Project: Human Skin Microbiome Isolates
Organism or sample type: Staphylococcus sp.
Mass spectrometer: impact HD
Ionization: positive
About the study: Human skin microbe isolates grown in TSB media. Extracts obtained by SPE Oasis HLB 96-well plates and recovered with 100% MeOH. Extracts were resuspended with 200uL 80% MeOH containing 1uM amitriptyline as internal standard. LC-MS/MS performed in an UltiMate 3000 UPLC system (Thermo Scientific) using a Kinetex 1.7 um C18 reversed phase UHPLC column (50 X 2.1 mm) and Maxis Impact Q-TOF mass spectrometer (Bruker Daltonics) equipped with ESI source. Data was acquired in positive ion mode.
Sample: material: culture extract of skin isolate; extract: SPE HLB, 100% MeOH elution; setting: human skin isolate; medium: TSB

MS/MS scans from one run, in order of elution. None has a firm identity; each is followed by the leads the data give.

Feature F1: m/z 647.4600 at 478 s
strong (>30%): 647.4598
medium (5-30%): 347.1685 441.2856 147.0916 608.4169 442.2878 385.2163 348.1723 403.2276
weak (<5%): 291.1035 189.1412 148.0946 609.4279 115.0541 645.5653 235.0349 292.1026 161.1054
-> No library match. No formula scored well. By mass alone: 147.0916 C9H11N2+, 115.0541 C9H7+.

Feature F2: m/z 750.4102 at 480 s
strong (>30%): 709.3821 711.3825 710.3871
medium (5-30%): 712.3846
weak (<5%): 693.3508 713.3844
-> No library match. Ranked ion formulas (unconfirmed): C34H67NNaO11P2+, score 0.14.

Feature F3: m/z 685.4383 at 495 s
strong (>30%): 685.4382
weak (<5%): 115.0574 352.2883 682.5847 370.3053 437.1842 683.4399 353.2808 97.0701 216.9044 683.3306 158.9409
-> Best ion formula, uncertain: C42H63NaO4P+. Another ion of the same compound would help confirm this.

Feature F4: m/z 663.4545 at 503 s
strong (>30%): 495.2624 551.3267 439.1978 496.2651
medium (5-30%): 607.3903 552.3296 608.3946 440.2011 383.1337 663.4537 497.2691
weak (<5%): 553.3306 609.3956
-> The ion is C42H64O4P+. A better scan would help confirm this.

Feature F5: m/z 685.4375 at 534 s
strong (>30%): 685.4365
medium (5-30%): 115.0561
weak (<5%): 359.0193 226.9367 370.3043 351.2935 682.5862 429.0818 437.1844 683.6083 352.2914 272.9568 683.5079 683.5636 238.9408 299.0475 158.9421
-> The ion is C42H63NaO4P+. Another ion of the same compound would help confirm this.

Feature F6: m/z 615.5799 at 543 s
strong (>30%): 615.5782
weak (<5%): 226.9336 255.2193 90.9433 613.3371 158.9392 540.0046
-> Likely inorganic or metal-containing ion.

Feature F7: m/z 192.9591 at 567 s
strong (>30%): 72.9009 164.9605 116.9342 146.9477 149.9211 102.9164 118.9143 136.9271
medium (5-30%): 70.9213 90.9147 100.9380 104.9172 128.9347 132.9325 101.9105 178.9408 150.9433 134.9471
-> Likely inorganic or metal-containing ion.

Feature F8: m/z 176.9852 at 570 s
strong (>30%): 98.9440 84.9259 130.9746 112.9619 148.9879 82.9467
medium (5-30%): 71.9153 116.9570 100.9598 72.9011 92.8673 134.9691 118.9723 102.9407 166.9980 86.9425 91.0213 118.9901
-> Likely inorganic or metal-containing ion.

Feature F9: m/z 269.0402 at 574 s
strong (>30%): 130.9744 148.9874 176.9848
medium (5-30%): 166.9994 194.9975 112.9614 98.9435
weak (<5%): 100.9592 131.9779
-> Likely inorganic or metal-containing ion.

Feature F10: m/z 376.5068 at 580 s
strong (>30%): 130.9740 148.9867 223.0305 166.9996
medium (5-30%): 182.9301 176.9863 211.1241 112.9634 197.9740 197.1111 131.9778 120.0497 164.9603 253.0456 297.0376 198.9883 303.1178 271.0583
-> Likely inorganic or metal-containing ion. A better scan would help confirm this.

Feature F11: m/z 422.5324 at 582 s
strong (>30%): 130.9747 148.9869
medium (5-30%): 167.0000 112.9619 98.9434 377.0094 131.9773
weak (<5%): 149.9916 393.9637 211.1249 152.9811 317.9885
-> Likely inorganic or metal-containing ion.

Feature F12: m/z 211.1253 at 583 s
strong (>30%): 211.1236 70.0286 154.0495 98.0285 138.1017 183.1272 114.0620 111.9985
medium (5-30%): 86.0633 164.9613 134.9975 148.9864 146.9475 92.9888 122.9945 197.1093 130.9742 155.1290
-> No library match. No formula scored well.

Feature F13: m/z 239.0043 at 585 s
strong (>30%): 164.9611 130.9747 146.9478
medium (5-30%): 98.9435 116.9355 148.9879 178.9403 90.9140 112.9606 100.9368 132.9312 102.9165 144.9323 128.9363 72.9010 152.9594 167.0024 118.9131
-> Likely inorganic or metal-containing ion.

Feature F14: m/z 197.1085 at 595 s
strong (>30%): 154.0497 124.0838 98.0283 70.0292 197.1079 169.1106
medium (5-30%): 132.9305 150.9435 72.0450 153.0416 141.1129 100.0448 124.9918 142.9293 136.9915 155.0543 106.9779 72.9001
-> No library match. No formula scored well.
